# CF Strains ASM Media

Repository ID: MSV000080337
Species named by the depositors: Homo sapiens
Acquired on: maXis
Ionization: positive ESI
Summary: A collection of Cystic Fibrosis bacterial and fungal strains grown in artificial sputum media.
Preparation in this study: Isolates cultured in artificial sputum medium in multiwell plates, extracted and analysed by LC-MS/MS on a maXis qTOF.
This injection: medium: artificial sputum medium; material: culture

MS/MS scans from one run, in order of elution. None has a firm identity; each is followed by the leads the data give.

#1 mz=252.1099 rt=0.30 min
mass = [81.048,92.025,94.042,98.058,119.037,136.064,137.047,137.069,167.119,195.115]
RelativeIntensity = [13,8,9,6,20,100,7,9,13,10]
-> Tentatively Deoxyadenosine, Nc1ncnc2c1ncn2C1CC(O)C(CO)O1 (C10H13N5O3, [M+H]+). Confidence 0.55.
Possible structures for C10H13N5O3 [M+H]+ (probability): 0.55 Deoxyadenosine, Nc1ncnc2c1ncn2C1CC(O)C(CO)O1; 0.04 5'-deoxyadenosine, CC1OC(n2cnc3c(N)ncnc32)C(O)C1O; 0.04 cordycepin, Nc1ncnc2c1ncn2C1OC(CO)CC1O; 0.37 something else

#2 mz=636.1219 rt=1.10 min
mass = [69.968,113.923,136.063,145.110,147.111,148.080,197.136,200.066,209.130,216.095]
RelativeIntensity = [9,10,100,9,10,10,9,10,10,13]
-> Best ion formula, uncertain: C20H28N7O13P2+. Confidence 0.54.
Possible structures for C20H27N7O13P2 [M+H]+ (probability): 0.38 Cc1cn(C2CC(O)C(COP(=O)(O)OC3CC(n4cnc5c(N)ncnc54)OC3COP(=O)(O)O)O2)c(=O)[nH]c1=O; 0.62 something else

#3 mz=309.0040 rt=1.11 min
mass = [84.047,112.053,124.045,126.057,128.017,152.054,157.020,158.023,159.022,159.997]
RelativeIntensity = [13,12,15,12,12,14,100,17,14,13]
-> No confident match or formula.

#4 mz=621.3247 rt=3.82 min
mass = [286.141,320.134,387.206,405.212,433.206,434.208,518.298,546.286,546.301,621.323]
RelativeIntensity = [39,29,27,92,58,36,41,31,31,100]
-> Unknown.

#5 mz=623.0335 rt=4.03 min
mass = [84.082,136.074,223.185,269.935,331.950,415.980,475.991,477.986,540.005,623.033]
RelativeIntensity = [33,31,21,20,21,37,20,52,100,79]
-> Low-mass fragments fit 84.082 C5H10N+. Often a marker: 84.082 (lysine or pipecolate immonium); isomers are possible.

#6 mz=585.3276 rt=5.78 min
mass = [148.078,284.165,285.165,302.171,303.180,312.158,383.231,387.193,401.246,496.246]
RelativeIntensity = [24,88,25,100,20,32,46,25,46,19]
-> Unknown.

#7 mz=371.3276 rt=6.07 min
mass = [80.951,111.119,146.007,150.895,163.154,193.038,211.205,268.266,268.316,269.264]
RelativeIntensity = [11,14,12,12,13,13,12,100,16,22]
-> Best ion formula, uncertain: C21H43N2O3+.

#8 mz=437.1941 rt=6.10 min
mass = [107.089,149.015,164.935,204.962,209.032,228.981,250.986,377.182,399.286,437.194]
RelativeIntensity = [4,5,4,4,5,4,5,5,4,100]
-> Best ion formula, uncertain: C24H30NaO6+. A better scan would help confirm this.

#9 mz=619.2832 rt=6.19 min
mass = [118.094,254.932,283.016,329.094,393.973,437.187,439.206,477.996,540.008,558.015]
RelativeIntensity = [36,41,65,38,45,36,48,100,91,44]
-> Best ion formula, uncertain: C27H49NaO12P+. This ion alone may not settle the call. Much of the strong signal is not assigned to this ion.

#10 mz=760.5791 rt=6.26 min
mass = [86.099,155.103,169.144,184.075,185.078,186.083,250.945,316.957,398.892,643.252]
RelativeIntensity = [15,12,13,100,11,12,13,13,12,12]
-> The ion is C42H83NO8P+. A better scan would help confirm this.

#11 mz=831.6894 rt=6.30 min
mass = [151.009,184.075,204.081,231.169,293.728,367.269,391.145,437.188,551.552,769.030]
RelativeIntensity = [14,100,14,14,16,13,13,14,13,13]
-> Best ion formula, uncertain: C47H96N2O7P+. A better scan would help confirm this.

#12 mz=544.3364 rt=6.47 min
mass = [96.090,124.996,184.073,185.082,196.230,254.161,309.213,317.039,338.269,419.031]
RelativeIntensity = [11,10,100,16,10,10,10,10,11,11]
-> Best ion formula, uncertain: C28H51NO7P+. A better scan would help confirm this. Confidence 0.89.
Assigned peaks: 184.073 C5H15NO4P+; 185.082 C9H13O4+; 338.269 C20H36NO3+

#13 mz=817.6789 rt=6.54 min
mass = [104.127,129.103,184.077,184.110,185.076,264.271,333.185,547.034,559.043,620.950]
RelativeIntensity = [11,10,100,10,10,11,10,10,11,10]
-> Likely the lipid PC O-38:2 (C46H90NO7P, [M+NH4]+). Confidence 0.74.
Assigned peaks: 129.103 C6H13N2O+; 184.077 C12H10NO+; 184.110 C6H19NO3P+; 264.271 C18H34N+

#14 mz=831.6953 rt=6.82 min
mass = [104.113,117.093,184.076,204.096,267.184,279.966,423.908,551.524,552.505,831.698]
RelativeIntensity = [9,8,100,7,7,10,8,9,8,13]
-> Tentatively the lipid SM 42:0;O4 (C47H97N2O8P, [M+H-H2O]+). Confidence 0.57.
Assigned peaks: 184.076 C12H10NO+; 831.698 C47H96N2O7P+ (precursor)

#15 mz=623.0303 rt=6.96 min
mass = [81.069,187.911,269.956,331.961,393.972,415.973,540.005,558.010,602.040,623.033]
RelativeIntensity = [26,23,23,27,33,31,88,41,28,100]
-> No annotation.

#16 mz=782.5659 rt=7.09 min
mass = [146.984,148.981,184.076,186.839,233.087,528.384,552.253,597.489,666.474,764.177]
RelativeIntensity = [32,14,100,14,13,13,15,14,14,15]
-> Tentatively the lipid PC 36:4 (C44H80NO8P, [M+H]+). Confidence 0.57.
Assigned peaks: 146.984 C4H4O4P+; 184.076 C12H10NO+; 528.384 C29H55NO5P+

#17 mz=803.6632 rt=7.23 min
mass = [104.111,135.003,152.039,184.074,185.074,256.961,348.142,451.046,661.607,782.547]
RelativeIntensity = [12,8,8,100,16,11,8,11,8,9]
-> Likely the lipid SM 40:0;O4 (C45H93N2O8P, [M+H-H2O]+). Confidence 0.74.

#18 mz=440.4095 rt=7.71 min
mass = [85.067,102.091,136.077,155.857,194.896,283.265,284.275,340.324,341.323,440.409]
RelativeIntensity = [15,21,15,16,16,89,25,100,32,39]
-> Best ion formula, uncertain: C27H54NO3+.

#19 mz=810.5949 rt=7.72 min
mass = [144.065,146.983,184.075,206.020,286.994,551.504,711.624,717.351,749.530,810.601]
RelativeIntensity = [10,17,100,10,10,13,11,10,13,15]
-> Best ion formula, uncertain: C46H85NO8P+. Confidence 0.57.
Assigned peaks: 144.065 C6H10NO3+; 184.075 C12H10NO+; 206.020 C6H9NO5P+; 286.994 C10H8O8P+; 551.504 C35H67O4+; 810.601 C46H85NO8P+ (precursor)

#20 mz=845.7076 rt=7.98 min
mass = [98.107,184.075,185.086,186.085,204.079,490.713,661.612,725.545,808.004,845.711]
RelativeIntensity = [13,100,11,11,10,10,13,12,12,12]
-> Likely the lipid PC O-40:2 (C48H94NO7P, [M+NH4]+). Confidence 0.74.
Assigned peaks: 184.075 C12H10NO+; 845.711 C48H98N2O7P+ (precursor)

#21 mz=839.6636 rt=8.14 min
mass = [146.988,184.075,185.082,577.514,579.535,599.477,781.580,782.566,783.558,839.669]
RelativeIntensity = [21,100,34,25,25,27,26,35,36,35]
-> Best ion formula, uncertain: C46H93N2NaO7P+. This ion alone may not settle the call. Confidence 0.71.
Assigned peaks: 184.075 C12H10NO+; 781.580 C42H83N2NaO7P+ (loss of C4H10); 839.669 C46H93N2NaO7P+ (precursor)

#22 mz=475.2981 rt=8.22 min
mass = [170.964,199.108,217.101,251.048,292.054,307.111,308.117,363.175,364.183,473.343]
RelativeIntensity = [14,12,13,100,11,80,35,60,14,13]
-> Tentatively bis(2,4-ditert-butylphenyl) hydrogen phosphate, CC(C)(C)c1ccc(OP(=O)(O)Oc2ccc(C(C)(C)C)cc2C(C)(C)C)c(C(C)(C)C)c1 (C28H43O4P, [M+H]+). Class: Organic phosphoric acids and derivatives. Confidence 0.66.
Possible structures for C28H43O4P [M+H]+ (probability): 0.66 bis(2,4-ditert-butylphenyl) hydrogen phosphate, CC(C)(C)c1ccc(OP(=O)(O)Oc2ccc(C(C)(C)C)cc2C(C)(C)C)c(C(C)(C)C)c1; 0.34 something else
Assigned peaks: 199.108 C7H20O4P+; 217.101 C17H13+; 307.111 C16H20O4P+; 363.175 C20H28O4P+

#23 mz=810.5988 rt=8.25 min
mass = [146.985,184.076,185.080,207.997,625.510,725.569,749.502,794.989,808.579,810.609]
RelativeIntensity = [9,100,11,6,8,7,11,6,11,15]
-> Likely the lipid PC 38:4 (C46H84NO8P, [M+H]+). Confidence 0.79.
Assigned peaks: 146.985 C4H4O4P+; 184.076 C12H10NO+; 810.609 C46H85NO8P+ (precursor)

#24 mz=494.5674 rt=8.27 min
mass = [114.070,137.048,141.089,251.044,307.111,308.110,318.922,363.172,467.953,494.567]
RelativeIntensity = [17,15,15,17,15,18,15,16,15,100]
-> Best ion formula, uncertain: C34H72N+. A better scan would help confirm this. Much of the strong signal is not assigned to this ion.

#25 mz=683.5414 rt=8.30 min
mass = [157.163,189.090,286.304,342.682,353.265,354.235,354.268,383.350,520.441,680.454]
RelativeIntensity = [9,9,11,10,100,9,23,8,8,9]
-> Best ion formula, uncertain: C38H76NaO8+. A better scan would help confirm this. Confidence 0.85.
Assigned peaks: 353.265 C19H38NaO4+; 383.350 C24H47O3+

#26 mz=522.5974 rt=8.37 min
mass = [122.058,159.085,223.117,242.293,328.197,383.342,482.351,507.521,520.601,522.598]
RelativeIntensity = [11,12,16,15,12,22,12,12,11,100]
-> Best ion formula, uncertain: C36H76N+. Much of the strong signal is not assigned to this ion.

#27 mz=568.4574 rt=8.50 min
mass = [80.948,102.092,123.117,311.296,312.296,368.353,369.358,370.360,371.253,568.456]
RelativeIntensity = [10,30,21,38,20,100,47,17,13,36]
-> Best ion formula, uncertain: C33H62NO6+. A better scan would help confirm this. Confidence 0.69.
Assigned peaks: 102.092 C5H12NO+; 123.117 C9H15+; 311.296 C20H39O2+; 368.353 C23H46NO2+; 568.456 C33H62NO6+ (precursor)

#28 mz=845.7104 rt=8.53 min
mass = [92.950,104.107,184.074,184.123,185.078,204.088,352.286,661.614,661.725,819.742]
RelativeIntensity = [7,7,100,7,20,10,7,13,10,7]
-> Likely the lipid SM 43:1;O3 (C48H98N2O7P, [M]+). Confidence 0.74.
Assigned peaks: 104.107 C5H14NO+; 352.286 C21H38NO3+; 661.725 C46H93O+

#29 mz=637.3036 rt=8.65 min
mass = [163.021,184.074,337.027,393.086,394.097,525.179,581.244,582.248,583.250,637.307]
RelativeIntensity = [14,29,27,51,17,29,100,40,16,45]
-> Best ion formula, uncertain: C23H46N6NaO13+. Confidence 0.66.
Possible structures for C23H46N6O13 [M+Na]+ (probability): 0.24 Neomycin, NCC1OC(OC2C(CO)OC(OC3C(O)C(N)CC(N)C3OC3OC(CN)C(O)C(O)C3N)C2O)C(N)C(O)C1O; 0.76 something else
Assigned peaks: 525.179 C15H30N6NaO13+; 637.307 C23H46N6NaO13+ (precursor)

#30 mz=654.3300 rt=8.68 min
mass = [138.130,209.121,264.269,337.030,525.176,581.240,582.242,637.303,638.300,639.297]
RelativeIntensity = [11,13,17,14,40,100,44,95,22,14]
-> Best ion formula, uncertain: C33H54NO8P2+. This spectrum alone may not be enough to confirm it. Confidence 0.58.
Assigned peaks: 264.269 C18H34N+; 525.176 C25H35O8P2+; 581.240 C29H43O8P2+ (loss of C4H11N); 637.303 C33H51O8P2+ (loss of NH3); 638.300 C32H50NO8P2+ (loss of CH4)

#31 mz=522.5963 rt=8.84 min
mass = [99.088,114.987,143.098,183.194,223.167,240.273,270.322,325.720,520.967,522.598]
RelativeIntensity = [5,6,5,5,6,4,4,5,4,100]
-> Best ion formula, uncertain: C36H76N+.

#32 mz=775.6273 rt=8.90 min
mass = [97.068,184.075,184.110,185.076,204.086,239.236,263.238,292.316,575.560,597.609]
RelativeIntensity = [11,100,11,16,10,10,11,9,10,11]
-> Best ion formula, uncertain: C43H88N2O7P+.
Assigned peaks: 184.110 C6H19NO3P+; 239.236 C16H31O+; 263.238 C18H31O+

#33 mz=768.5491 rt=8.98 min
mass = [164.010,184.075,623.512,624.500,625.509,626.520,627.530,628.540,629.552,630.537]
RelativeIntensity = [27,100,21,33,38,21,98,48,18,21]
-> Best ion formula, uncertain: C43H79NO8P+. Confidence 0.57.
Assigned peaks: 164.010 C4H7NO4P+; 628.540 C37H75NO4P+; 629.552 C41H73O4+

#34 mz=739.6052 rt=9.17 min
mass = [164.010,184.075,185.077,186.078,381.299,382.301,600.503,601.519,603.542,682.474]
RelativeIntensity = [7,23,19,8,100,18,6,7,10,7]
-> The ion is C42H84NaO8+. A better scan would help confirm this. Confidence 0.94.
Assigned peaks: 601.519 C39H69O4+
